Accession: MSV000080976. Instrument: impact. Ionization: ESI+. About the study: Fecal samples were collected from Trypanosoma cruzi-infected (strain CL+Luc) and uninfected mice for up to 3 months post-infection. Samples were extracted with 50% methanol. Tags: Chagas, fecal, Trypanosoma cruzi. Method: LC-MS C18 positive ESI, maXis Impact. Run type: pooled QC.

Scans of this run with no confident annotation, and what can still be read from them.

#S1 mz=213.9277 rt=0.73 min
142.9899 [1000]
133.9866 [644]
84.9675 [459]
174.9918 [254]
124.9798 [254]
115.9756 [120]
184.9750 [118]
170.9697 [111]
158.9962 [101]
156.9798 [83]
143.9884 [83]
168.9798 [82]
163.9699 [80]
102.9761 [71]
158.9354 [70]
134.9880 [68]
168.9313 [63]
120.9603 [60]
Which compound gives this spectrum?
Likely inorganic or metal-containing ion. (p = 0.80)

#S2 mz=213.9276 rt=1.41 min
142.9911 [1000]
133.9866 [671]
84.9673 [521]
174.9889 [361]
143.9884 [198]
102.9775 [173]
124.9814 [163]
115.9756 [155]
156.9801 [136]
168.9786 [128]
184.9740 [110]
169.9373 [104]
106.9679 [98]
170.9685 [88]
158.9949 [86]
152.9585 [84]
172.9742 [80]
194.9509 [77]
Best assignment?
Likely inorganic or metal-containing ion. (p = 0.80)

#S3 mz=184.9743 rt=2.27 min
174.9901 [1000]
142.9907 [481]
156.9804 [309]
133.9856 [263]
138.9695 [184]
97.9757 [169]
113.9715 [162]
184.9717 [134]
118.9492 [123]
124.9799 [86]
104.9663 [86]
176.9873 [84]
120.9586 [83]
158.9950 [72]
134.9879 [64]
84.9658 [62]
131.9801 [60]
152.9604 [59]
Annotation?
Likely inorganic or metal-containing ion. (p = 0.80)

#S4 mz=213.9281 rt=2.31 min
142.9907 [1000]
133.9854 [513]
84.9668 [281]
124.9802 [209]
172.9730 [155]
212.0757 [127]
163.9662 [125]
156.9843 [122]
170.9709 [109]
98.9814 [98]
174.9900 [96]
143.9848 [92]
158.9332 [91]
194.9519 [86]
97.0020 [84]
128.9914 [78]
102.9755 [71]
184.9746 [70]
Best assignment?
Likely inorganic or metal-containing ion. (p = 0.80)

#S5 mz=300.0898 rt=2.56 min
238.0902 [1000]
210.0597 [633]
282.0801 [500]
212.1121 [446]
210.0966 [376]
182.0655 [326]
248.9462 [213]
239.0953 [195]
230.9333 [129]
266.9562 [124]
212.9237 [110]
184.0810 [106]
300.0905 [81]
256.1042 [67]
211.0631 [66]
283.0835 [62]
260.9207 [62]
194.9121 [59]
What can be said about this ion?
Mass differences fit H2O to 282.0801. Ranked ion formulas (unconfirmed): C13H18NO5S+ (60% of fragment height). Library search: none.

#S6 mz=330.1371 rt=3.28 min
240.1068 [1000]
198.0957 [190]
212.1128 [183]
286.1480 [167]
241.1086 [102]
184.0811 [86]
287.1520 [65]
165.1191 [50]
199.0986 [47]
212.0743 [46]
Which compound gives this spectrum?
Mass differences fit CO2 to 286.1480, C5H8O4 to 198.0957. Ranked ion formulas (unconfirmed): C15H24NO5S+ (87% of fragment height). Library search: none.

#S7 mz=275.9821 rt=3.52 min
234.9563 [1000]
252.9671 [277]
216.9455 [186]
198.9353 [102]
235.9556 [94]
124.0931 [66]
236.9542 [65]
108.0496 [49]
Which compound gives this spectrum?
Likely inorganic or metal-containing ion. (p = 0.80)

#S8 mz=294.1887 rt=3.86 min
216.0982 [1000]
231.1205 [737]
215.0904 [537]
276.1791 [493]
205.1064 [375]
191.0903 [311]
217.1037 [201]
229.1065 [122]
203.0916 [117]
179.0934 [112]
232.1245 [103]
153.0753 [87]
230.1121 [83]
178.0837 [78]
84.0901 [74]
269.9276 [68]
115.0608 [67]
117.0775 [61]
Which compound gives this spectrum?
Mass differences fit H2O to 276.1791. Ranked ion formulas (unconfirmed): C17H28NOS+ (56% of fragment height). The first would be C17H27NOS as [M+H]+. If C17H28NOS+: fragment formulas: 276.1791 C17H26NS+, 231.1205 C15H19S+, 205.1064 C13H17S+, 191.0903 C12H15S+, 153.0753 C9H13S+. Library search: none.

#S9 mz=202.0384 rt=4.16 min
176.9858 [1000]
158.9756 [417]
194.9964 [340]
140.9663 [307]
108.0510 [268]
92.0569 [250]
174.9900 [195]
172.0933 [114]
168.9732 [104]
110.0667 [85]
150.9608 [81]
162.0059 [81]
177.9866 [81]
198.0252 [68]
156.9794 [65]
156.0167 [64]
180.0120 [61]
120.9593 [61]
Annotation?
Likely inorganic or metal-containing ion. (p = 0.80)

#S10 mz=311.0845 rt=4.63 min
156.0823 [1000] = C11H10N+
156.0184 [470]
108.0513 [361]
92.0568 [214]
311.0828 [160] = C12H15N4O4S+ (precursor)
173.0657 [103] = C8H13O2S+
155.0743 [93]
245.1057 [83] = C12H13N4O2+ (loss of H2O2S)
154.0669 [81]
127.0565 [73] = C10H7+
230.0863 [69]
110.0666 [62]
125.0639 [53]
157.0847 [52]
218.0305 [52]
126.0727 [43]
Best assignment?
Likely Sulfadimethoxine, COc1cc(NS(=O)(=O)c2ccc(N)cc2)nc(OC)n1 (C12H14N4O4S, [M+H]+). (p = 0.79).
Ranked candidates for C12H14N4O4S [M+H]+: Sulfadimethoxine, COc1cc(NS(=O)(=O)c2ccc(N)cc2)nc(OC)n1 (0.79) | Sulfadoxine, COc1ncnc(NS(=O)(=O)c2ccc(N)cc2)c1OC (0.08) | sulphamoprine, COc1cc(OC)nc(NS(=O)(=O)c2ccc(N)cc2)n1 (0.07) | not listed (0.06)

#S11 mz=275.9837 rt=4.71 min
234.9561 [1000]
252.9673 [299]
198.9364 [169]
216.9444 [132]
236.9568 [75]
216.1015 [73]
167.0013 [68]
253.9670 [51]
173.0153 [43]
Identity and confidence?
Likely inorganic or metal-containing ion. (p = 0.80)

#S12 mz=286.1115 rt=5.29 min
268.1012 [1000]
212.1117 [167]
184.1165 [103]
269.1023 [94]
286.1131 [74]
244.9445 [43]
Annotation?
Mass differences fit H2O to 268.1012, C2H2O3 to 212.1117. Ranked ion formulas (unconfirmed): C13H20NO4S+ (59% of fragment height). The first would be C13H19NO4S as [M+H]+. If C13H20NO4S+: main product ions: 268.1012 C13H18NO3S+, 212.1117 C11H18NOS+, 184.1165 C10H18NS+. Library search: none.

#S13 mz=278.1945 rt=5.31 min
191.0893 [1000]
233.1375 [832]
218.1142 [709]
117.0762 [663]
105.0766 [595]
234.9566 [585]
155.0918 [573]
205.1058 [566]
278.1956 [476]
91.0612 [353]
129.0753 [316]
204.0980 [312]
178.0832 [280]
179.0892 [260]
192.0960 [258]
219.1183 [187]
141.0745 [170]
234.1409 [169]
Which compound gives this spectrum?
Tentative composition C20H24N+. This scan alone may not settle the call. Much of the strong signal is not assigned to this ion.

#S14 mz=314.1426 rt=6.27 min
268.1003 [1000] = C16H14NO3+ (loss of C2H6O)
269.1069 [134]
212.1102 [112] = C14H14NO+
225.0497 [46]
Which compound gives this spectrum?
Likely Coumarin 314, CCOC(=O)c1cc2cc3c4c(c2oc1=O)CCCN4CCC3 (C18H19NO4, [M+H]+). (p = 0.89).
Ranked candidates for C18H19NO4 [M+H]+: Coumarin 314, CCOC(=O)c1cc2cc3c4c(c2oc1=O)CCCN4CCC3 (0.89) | not listed (0.11)

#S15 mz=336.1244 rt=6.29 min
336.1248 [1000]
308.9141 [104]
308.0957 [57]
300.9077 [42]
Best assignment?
Composition C18H19NNaO4+; not identified further. Another ion of the same compound would help confirm this.
